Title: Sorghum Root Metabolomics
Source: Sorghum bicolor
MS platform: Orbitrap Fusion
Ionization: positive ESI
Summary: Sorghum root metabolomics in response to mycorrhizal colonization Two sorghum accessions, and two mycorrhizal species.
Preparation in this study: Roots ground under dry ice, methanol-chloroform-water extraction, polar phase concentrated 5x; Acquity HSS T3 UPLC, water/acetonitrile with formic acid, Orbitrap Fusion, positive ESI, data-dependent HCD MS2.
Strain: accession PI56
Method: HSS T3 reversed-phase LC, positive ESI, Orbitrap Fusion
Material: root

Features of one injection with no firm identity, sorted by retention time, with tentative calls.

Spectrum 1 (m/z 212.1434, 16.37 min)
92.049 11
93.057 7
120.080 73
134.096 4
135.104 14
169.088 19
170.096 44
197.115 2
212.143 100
[M+H]+ of C15H17N; best candidate, uncertain: N-phenyl-4-propan-2-ylaniline, CC(C)c1ccc(Nc2ccccc2)cc1.
Fragment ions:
m/z 92.049 C6H6N+
m/z 120.080 C8H10N+
m/z 134.096 C9H12N+
m/z 135.104 C9H13N+•
m/z 169.088 C12H11N+•
m/z 170.096 C12H12N+
m/z 212.143 precursor
Chance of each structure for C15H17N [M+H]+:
N-phenyl-4-propan-2-ylaniline, CC(C)c1ccc(Nc2ccccc2)cc1: 0.69
other: 0.31

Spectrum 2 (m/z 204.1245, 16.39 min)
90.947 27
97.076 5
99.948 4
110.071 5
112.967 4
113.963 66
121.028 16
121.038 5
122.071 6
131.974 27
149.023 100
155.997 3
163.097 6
Ion formula probably C10H14N5+. The call may need more than this one scan. Much of the strong signal is not assigned to this ion.

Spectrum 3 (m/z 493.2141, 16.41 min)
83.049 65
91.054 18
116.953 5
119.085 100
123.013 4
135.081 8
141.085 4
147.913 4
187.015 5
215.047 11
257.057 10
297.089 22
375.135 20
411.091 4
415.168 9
Small ions: 119.085 C9H11+, 91.054 C7H7+, 83.049 C5H7O+. Commonly read as 91.054 (benzyl or tropylium), though other structures fit.

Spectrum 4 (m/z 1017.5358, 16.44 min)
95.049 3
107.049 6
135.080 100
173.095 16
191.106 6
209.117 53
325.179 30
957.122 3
Small ions: 135.080 C9H11O+, 107.049 C7H7O+.

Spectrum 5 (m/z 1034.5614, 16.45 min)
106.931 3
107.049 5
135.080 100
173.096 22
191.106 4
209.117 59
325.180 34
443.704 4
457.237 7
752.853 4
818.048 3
Small ions: 135.080 C9H11O+, 107.049 C7H7O+.

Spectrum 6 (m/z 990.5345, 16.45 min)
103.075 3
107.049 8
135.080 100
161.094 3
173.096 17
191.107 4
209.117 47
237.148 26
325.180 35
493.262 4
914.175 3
Small ions: 135.080 C9H11O+, 107.049 C7H7O+.

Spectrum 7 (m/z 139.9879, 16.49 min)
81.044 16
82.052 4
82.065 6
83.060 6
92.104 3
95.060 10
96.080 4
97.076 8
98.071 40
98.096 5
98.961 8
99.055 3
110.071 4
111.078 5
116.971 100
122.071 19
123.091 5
No confident match or formula.

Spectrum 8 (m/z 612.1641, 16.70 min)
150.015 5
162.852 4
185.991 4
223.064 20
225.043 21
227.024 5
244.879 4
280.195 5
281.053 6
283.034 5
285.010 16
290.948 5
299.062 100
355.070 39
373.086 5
Likely siloxane background ion.
